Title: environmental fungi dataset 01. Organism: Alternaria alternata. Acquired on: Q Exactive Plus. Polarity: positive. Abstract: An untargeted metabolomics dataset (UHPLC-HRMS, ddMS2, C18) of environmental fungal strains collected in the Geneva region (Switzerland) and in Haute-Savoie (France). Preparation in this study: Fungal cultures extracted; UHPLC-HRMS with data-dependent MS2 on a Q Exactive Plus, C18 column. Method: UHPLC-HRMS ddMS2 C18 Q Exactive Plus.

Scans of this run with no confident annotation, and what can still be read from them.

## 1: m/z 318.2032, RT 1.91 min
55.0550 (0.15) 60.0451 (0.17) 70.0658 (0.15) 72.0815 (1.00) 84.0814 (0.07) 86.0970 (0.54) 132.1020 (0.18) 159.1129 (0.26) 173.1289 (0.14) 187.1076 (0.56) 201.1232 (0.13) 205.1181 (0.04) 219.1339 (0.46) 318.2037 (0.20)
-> Small ions: 173.1289 C8H17N2O2+, 159.1129 C7H15N2O2+, 132.1020 C6H14NO2+, 86.0970 C5H12N+, 84.0814 C5H10N+. Commonly read as 86.0970 (leucine or isoleucine immonium), though other structures fit.

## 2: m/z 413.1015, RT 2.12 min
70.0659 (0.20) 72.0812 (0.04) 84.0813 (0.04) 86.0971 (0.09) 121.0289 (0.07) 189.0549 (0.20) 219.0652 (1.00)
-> Small ions: 86.0971 C5H12N+.

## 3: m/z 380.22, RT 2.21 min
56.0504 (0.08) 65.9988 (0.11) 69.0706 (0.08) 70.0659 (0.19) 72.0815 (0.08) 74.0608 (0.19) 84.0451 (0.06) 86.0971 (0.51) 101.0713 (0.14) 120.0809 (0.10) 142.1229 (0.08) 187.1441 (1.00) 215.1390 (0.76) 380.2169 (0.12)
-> Small ions: 142.1229 C8H16NO+, 120.0809 C8H10N+, 101.0713 C4H9N2O+, 86.0971 C5H12N+. Commonly read as 86.0971 (leucine or isoleucine immonium), though other structures fit.

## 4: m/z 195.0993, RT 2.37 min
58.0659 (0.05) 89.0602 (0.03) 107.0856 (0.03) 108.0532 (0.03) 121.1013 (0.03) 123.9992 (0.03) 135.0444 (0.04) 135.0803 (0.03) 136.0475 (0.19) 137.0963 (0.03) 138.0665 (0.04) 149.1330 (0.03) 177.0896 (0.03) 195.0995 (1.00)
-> Small ions: 138.0665 C6H8N3O+, 89.0602 C4H9O2+. Commonly read as 89.0602 (polyethylene glycol unit), though other structures fit.

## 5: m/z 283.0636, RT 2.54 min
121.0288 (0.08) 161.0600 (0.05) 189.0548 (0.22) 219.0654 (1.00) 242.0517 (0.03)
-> Unknown.

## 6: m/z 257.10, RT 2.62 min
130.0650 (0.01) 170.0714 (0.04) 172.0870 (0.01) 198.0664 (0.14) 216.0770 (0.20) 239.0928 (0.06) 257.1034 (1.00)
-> Small ions: 172.0870 C10H10N3+.

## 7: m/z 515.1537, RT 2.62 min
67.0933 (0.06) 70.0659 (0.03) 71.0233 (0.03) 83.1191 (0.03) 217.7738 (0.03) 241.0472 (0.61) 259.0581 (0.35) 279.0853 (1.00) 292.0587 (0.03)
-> Unassigned.

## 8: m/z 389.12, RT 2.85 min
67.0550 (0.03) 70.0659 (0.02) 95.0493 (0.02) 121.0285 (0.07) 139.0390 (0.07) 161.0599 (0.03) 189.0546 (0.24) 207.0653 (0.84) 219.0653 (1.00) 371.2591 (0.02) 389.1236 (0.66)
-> Small ions: 139.0390 C7H7O3+.

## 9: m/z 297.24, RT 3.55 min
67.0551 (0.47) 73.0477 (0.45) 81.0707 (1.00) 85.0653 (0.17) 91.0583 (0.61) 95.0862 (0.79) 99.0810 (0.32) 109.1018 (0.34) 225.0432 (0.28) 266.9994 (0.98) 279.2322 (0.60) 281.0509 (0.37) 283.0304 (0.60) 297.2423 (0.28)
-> Small ions: 95.0862 C7H11+, 85.0653 C5H9O+.

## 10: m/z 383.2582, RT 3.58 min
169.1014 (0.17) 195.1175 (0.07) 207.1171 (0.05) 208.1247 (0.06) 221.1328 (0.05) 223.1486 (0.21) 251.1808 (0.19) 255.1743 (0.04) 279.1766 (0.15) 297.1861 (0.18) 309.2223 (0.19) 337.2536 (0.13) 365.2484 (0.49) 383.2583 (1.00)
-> Small ions: 169.1014 C13H13+.

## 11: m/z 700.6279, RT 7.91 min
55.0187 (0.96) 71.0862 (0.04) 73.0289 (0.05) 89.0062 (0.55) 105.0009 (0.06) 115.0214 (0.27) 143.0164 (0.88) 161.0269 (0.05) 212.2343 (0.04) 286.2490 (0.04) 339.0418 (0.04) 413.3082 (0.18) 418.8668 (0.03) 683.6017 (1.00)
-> Small ions: 73.0289 C3H5O2+.

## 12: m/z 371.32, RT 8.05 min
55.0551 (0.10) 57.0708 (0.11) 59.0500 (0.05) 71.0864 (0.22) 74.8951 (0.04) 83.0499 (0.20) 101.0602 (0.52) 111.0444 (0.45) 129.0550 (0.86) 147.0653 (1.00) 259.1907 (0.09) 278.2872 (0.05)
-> Small ions: 147.0653 C6H11O4+, 129.0550 C6H9O3+, 111.0444 C6H7O2+, 101.0602 C5H9O2+.
